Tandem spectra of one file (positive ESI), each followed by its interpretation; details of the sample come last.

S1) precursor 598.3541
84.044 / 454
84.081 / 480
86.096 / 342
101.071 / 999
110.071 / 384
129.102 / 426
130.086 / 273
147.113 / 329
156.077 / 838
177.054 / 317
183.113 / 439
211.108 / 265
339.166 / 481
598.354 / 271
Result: Fragments with one fitting formula: 156.077 C6H10N3O2+, 147.113 C6H15N2O2+, 130.086 C6H12NO2+, 129.102 C6H13N2O+, 110.071 C5H8N3+, 101.071 C4H9N2O+, 86.096 C5H12N+, 84.081 C5H10N+, 84.044 C4H6NO+. Often a marker: 110.071 (histidine immonium), 86.096 (leucine or isoleucine immonium), 84.081 (lysine or pipecolate immonium); isomers are possible. RT 2.4 min.

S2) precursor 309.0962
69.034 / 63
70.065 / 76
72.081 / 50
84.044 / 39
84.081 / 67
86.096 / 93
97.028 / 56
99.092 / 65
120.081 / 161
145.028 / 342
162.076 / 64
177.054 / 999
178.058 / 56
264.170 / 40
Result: Neutral losses: C5H8O4 to 177.054. Fragments with one fitting formula: 162.076 C6H12NO4+, 120.081 C8H10N+, 99.092 C5H11N2+, 97.028 C5H5O2+, 86.096 C5H12N+, 84.081 C5H10N+, 72.081 C4H10N+, 70.065 C4H8N+, 69.034 C4H5O+. Often a marker: 120.081 (phenylalanine immonium); isomers are possible. RT 2.2 min.

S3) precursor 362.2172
60.081 / 159 <C3H10N+>
70.065 / 173 <C4H8N+>
72.081 / 149 <C4H10N+>
84.081 / 213 <C5H10N+>
85.029 / 435 <C4H5O2+>
86.096 / 243 <C5H12N+>
95.085 / 358 <C7H11+>
137.096 / 154 <C9H13O+>
139.075 / 125 <C8H11O2+>
165.091 / 336 <C10H13O2+>
201.112 / 124 <C10H17O4+>
216.088 / 103
239.128 / 245
362.216 / 999 <precursor>
Result: Probably CAR 10:1;O3, C17H31NO7, as [M+H]+. RT 2.2 min.

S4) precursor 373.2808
70.065 / 252 <C4H8N+>
72.081 / 313 <C4H10N+>
84.045 / 49 <C4H6NO+>
84.081 / 828 <C5H10N+>
86.096 / 615 <C5H12N+>
101.107 / 89 <C5H13N2+>
129.102 / 999 <C6H13N2O+>
130.086 / 95 <C6H12NO2+>
147.113 / 153 <C6H15N2O2+>
157.134 / 91 <C8H17N2O+>
189.124 / 41 <C8H17N2O3+>
197.164 / 91 <C11H21N2O+>
224.176 / 40
373.281 / 235 <precursor>
Result: Tentatively Lys-Ile-Leu, CCC(C)C(NC(=O)C(N)CCCCN)C(=O)NC(CC(C)C)C(=O)O or a related isomer (C18H36N4O4, [M+H]+). RT 2.1 min.

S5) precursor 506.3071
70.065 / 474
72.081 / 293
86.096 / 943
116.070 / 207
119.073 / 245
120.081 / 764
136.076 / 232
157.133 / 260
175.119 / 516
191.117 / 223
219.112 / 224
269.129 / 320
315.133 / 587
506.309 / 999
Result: Fragments with one fitting formula: 136.076 C8H10NO+, 120.081 C8H10N+, 116.070 C5H10NO2+, 86.096 C5H12N+, 72.081 C4H10N+, 70.065 C4H8N+. Often a marker: 136.076 (tyrosine immonium), 120.081 (phenylalanine immonium), 86.096 (leucine or isoleucine immonium); isomers are possible. RT 2.4 min.

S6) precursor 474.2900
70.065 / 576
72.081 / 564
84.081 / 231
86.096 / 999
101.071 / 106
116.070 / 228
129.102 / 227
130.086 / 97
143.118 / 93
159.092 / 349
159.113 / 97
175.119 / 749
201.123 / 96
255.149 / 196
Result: Fragments with one fitting formula: 159.113 C7H15N2O2+, 159.092 C10H11N2+, 143.118 C7H15N2O+, 130.086 C6H12NO2+, 129.102 C6H13N2O+, 116.070 C5H10NO2+, 101.071 C4H9N2O+, 86.096 C5H12N+, 84.081 C5H10N+, 72.081 C4H10N+, 70.065 C4H8N+. Often a marker: 159.092 (tryptophan immonium), 86.096 (leucine or isoleucine immonium), 84.081 (lysine or pipecolate immonium); isomers are possible. RT 2.2 min.

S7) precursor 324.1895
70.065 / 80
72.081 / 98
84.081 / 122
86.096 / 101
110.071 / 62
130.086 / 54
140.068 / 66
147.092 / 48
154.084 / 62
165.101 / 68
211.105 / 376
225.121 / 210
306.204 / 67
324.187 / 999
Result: Fragments with one fitting formula: 86.096 C5H12N+, 84.081 C5H10N+, 72.081 C4H10N+, 70.065 C4H8N+. Often a marker: 86.096 (leucine or isoleucine immonium), 84.081 (lysine or pipecolate immonium), 70.065 (proline immonium); isomers are possible. RT 2.1 min.

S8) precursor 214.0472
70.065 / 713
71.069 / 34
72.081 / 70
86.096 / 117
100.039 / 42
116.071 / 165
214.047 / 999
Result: Ion formula probably C10H9NNaO3+. The call may need more than this one scan. RT 2.3 min.

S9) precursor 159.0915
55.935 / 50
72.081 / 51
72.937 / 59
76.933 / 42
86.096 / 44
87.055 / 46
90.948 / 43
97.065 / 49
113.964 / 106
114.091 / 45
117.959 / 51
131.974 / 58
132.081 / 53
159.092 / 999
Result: Ion formula probably C10H11N2+. RT 2.0 min.

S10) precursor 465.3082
70.065 / 437 <C4H8N+>
72.081 / 78 <C4H10N+>
84.081 / 234 <C5H10N+>
86.097 / 380 <C5H12N+>
100.076 / 999 <C5H10NO+>
110.071 / 236 <C5H8N3+>
120.081 / 193 <C8H10N+>
129.102 / 314 <C6H13N2O+>
130.086 / 447 <C6H12NO2+>
136.076 / 74 <C8H10NO+>
171.149 / 277 <C9H19N2O+>
201.122 / 82
201.160 / 80 <C10H21N2O2+>
465.308 / 836 <precursor>
Result: Ion formula probably C24H41N4O5+. RT 2.1 min.

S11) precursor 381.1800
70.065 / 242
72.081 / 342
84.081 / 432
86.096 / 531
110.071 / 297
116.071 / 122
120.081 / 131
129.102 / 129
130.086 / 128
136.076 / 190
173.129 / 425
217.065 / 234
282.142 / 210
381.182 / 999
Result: Candidate ion formulas, none certain: C22H25N2O4+ (score 0.43, explains 79%). Fragments with one fitting formula: 173.129 C8H17N2O2+, 136.076 C8H10NO+, 130.086 C6H12NO2+, 129.102 C6H13N2O+, 120.081 C8H10N+, 116.071 C5H10NO2+, 110.071 C5H8N3+, 86.096 C5H12N+, 84.081 C5H10N+, 72.081 C4H10N+, 70.065 C4H8N+. Often a marker: 136.076 (tyrosine immonium), 120.081 (phenylalanine immonium), 110.071 (histidine immonium); isomers are possible. RT 2.2 min.

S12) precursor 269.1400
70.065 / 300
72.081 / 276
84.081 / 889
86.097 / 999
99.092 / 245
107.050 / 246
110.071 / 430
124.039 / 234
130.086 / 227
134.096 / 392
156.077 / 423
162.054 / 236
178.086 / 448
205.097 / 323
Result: Fragments with one fitting formula: 134.096 C9H12N+, 110.071 C5H8N3+, 107.050 C7H7O+, 99.092 C5H11N2+, 86.097 C5H12N+, 84.081 C5H10N+, 72.081 C4H10N+, 70.065 C4H8N+. Often a marker: 110.071 (histidine immonium), 86.097 (leucine or isoleucine immonium), 84.081 (lysine or pipecolate immonium); isomers are possible. RT 2.0 min.

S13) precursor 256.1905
70.065 / 149 <C4H8N+>
72.081 / 23 <C4H10N+>
83.060 / 98
84.045 / 21 <C4H6NO+>
84.080 / 34 <C5H10N+>
86.096 / 47 <C5H12N+>
110.071 / 16
129.102 / 22
136.075 / 18 <C8H10NO+>
196.144 / 49
197.128 / 15
220.170 / 89 <C14H22NO+ loss of 2 H2O>
238.180 / 184 <C14H24NO2+ loss of H2O>
256.190 / 999 <precursor>
Result: Ion formula probably C14H26NO3+. RT 2.0 min.

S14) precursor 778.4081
84.081 / 259 <C5H10N+>
86.096 / 596 <C5H12N+>
120.081 / 563 <C8H10N+>
129.102 / 268 <C6H13N2O+>
130.065 / 137 <C9H8N+>
130.086 / 217 <C6H12NO2+>
147.112 / 242 <C6H15N2O2+>
175.086 / 124 <C10H11N2O+>
217.097 / 221 <C12H13N2O2+>
234.124 / 999 <C12H16N3O2+>
262.119 / 324 <C13H16N3O3+>
333.176 / 136
375.203 / 186
404.215 / 117
Result: Ion formula probably C35H56N9O11+. RT 2.4 min.

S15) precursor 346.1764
70.065 / 248 <C4H8N+>
72.081 / 221 <C4H10N+>
84.081 / 410 <C5H10N+>
86.097 / 535 <C5H12N+>
110.071 / 249 <C5H8N3+>
113.108 / 204 <C6H13N2+>
128.071 / 186 <C6H10NO2+>
130.086 / 152 <C6H12NO2+>
142.086 / 159 <C7H12NO2+>
155.118 / 557 <C8H15N2O+>
156.077 / 250 <C6H10N3O2+>
201.123 / 999 <C9H17N2O3+>
328.165 / 244 <C18H22N3O3+ loss of H2O>
346.175 / 446 <precursor>
Result: Ion formula probably C18H24N3O4+. RT 2.3 min.
Chance of each structure for C18H23N3O4 [M+H]+: CC(=O)NC(CCCCNCC(=O)c1c[nH]c2ccccc12)C(=O)O (in silico) 16% | not listed 84%

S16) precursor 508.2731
70.065 / 519 <C4H8N+>
72.081 / 268 <C4H10N+>
84.081 / 261 <C5H10N+>
86.097 / 727 <C5H12N+>
116.071 / 79 <C5H10NO2+>
120.081 / 446 <C8H10N+>
121.084 / 129
129.102 / 234 <C6H13N2O+>
130.086 / 205 <C6H12NO2+>
147.113 / 142 <C6H15N2O2+>
175.119 / 159 <C6H15N4O2+>
312.152 / 171
409.206 / 590 <C17H30N4NaO6+ loss of C5H9NO>
508.271 / 999 <precursor>
Result: C22H39N5NaO7+; most likely C22H39N5O7 as [M+Na]+. No structure assigned. This scan alone may not settle the call. RT 2.4 min.

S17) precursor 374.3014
70.065 / 298 <C4H8N+>
72.081 / 803 <C4H10N+>
84.081 / 479 <C5H10N+>
86.096 / 655 <C5H12N+>
116.070 / 73 <C5H10NO2+>
120.081 / 197 <C8H10N+>
129.102 / 261 <C6H13N2O+>
130.086 / 171 <C6H12NO2+>
136.076 / 129 <C8H10NO+>
147.113 / 186 <C6H15N2O2+>
224.201 / 75 <C14H26NO+>
286.201 / 999 <C15H28NO4+ loss of C4H12N2>
357.275 / 389 <C19H37N2O4+ loss of NH3>
374.302 / 496 <precursor>
Result: C19H40N3O4+; most likely C19H39N3O4 as [M+H]+. No structure assigned. RT 2.3 min.
Chance of each structure for C19H39N3O4 [M+H]+: NCCCCNCCCNC(=O)CCCCCCCC(=O)OCCCO (in silico) 9% | NCCCCNCCCNC(=O)CC(O)CCCCCCCCC(=O)O (in silico) 4% | not listed 87%

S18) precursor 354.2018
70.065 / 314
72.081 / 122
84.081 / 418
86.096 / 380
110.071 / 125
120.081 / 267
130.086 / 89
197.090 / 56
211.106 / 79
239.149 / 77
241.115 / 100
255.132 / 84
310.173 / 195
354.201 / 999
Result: Candidate ion formulas, none certain: C17H28N3O5+ (score 0.53, explains 61%). If right, neutral C17H27N3O5, [M+H]+. If C17H28N3O5+: main product ions: 130.086 C6H12NO2+, 120.081 C8H10N+, 110.071 C5H8N3+, 86.096 C5H12N+, 84.081 C5H10N+, 72.081 C4H10N+, 70.065 C4H8N+. RT 2.1 min.

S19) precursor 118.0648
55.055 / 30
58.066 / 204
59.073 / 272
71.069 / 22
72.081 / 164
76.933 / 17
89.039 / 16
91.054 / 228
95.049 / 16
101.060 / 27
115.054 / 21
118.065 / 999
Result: Ion formula C8H8N+; adduct and structure open. RT 2.3 min.

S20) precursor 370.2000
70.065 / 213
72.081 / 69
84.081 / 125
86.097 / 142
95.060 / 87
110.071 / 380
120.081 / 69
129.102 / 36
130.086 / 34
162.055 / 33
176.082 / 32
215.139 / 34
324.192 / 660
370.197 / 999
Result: Fragments with one fitting formula: 130.086 C6H12NO2+, 120.081 C8H10N+, 110.071 C5H8N3+, 95.060 C5H7N2+, 86.097 C5H12N+, 84.081 C5H10N+, 72.081 C4H10N+, 70.065 C4H8N+. Often a marker: 110.071 (histidine immonium), 86.097 (leucine or isoleucine immonium), 84.081 (lysine or pipecolate immonium); isomers are possible. RT 2.1 min.

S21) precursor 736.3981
84.081 / 253 <C5H10N+>
86.096 / 647 <C5H12N+>
120.081 / 587 <C8H10N+>
129.102 / 307 <C6H13N2O+>
130.086 / 146 <C6H12NO2+>
147.112 / 199 <C6H15N2O2+>
175.086 / 133 <C10H11N2O+>
217.096 / 210 <C10H11N5O+•>
234.124 / 999 <C12H16N3O2+>
234.145 / 76 <C9H20N3O4+>
262.118 / 364 <C13H16N3O3+>
291.166 / 270 <C11H23N4O5+>
362.204 / 212
375.203 / 155
Result: Ion formula probably C33H54N9O10+. Class: Polypeptides. RT 2.3 min.

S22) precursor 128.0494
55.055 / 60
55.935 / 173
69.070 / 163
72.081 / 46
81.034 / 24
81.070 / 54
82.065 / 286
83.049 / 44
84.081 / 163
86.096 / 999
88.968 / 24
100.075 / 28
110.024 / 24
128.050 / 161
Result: Ion formula probably C9H6N+. Another ion of the same compound would help confirm this. Some main peaks are unassigned, so the spectrum may be mixed. RT 2.2 min.

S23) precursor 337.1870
60.056 / 30
70.065 / 999 <C4H8N+>
72.081 / 42 <C4H10N+>
84.081 / 89 <C5H10N+>
85.028 / 42 <C4H5O2+>
86.096 / 122 <C5H12N+>
112.087 / 450 <C5H10N3+>
120.081 / 31
129.102 / 38
130.065 / 39
162.055 / 298 <C9H8NO2+>
207.065 / 53 <C11H11O4+>
237.121 / 52
337.187 / 246 <precursor>
Result: Ion formula probably C16H25N4O4+. Another ion of the same compound would help confirm this. RT 2.2 min.

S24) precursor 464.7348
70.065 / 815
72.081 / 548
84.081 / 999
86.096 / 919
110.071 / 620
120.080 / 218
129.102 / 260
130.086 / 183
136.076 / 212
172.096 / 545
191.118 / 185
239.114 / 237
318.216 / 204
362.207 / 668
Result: Fragments with one fitting formula: 136.076 C8H10NO+, 130.086 C6H12NO2+, 120.080 C8H10N+, 110.071 C5H8N3+, 86.096 C5H12N+, 84.081 C5H10N+, 72.081 C4H10N+, 70.065 C4H8N+. Often a marker: 136.076 (tyrosine immonium), 120.080 (phenylalanine immonium), 110.071 (histidine immonium); isomers are possible. RT 2.2 min.

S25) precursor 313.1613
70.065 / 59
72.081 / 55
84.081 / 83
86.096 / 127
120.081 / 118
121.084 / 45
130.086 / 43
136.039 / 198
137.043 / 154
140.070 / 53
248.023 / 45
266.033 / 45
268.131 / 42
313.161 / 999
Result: Fragments with one fitting formula: 140.070 C7H10NO2+, 86.096 C5H12N+, 84.081 C5H10N+, 72.081 C4H10N+, 70.065 C4H8N+. Often a marker: 86.096 (leucine or isoleucine immonium), 84.081 (lysine or pipecolate immonium), 70.065 (proline immonium); isomers are possible. RT 2.3 min.

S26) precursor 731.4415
70.065 / 120 <C4H8N+>
72.081 / 999 <C4H10N+>
84.081 / 84 <C5H10N+>
86.096 / 698 <C5H12N+>
116.070 / 90 <C5H10NO2+>
157.133 / 737 <C8H17N2O+>
158.093 / 93 <C6H12N3O2+>
159.113 / 149 <C7H15N2O2+>
175.119 / 458 <C6H15N4O2+>
185.129 / 560 <C9H17N2O2+>
187.108 / 137 <C8H15N2O3+>
256.128 / 85
568.488 / 77
731.441 / 103 <precursor>
Result: Ion formula probably C31H59N10O10+. RT 2.2 min.

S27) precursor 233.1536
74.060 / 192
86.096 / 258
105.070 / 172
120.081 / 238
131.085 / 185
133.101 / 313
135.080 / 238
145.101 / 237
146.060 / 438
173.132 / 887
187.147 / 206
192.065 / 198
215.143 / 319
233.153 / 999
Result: Neutral losses: H2O to 215.143, CH2O2 to 187.147, C2H4O2 to 173.132. Fragments with one fitting formula: 173.132 C13H17+, 145.101 C11H13+, 135.080 C9H11O+, 133.101 C10H13+, 131.085 C10H11+, 105.070 C8H9+, 86.096 C5H12N+. Often a marker: 86.096 (leucine or isoleucine immonium); isomers are possible. RT 2.3 min.

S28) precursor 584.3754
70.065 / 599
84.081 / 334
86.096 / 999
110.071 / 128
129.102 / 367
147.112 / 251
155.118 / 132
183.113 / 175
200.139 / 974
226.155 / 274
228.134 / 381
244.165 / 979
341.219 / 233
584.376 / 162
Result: Candidate ion formulas, none certain: C27H50N7O7+ (score 0.09, explains 100%). Fragments with one fitting formula: 155.118 C8H15N2O+, 147.112 C6H15N2O2+, 129.102 C6H13N2O+, 110.071 C5H8N3+, 86.096 C5H12N+, 84.081 C5H10N+, 70.065 C4H8N+. Often a marker: 86.096 (leucine or isoleucine immonium), 84.081 (lysine or pipecolate immonium), 70.065 (proline immonium); isomers are possible. RT 2.4 min.

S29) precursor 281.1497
69.070 / 58 <C5H9+>
70.065 / 291 <C4H8N+>
72.081 / 50 <C4H10N+>
84.081 / 177 <C5H10N+>
86.097 / 271 <C5H12N+>
93.070 / 50 <C7H9+>
96.044 / 244 <C5H6NO+>
107.085 / 51 <C8H11+>
120.081 / 140 <C8H10N+>
136.075 / 54 <C8H10NO+>
147.091 / 160 <C9H11N2+>
235.144 / 71 <C13H19N2O2+ loss of CH2O2>
262.143 / 56
281.148 / 999 <precursor>
Result: Ion formula probably C14H21N2O4+. This scan alone may not settle the call. RT 2.2 min.

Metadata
Species: Homo sapiens
Mass spectrometer: Q Exactive
Preparation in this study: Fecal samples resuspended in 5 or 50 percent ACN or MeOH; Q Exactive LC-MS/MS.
Material: feces
Extract: 50% acetonitrile
Dataset: Fecal characterization test dataset
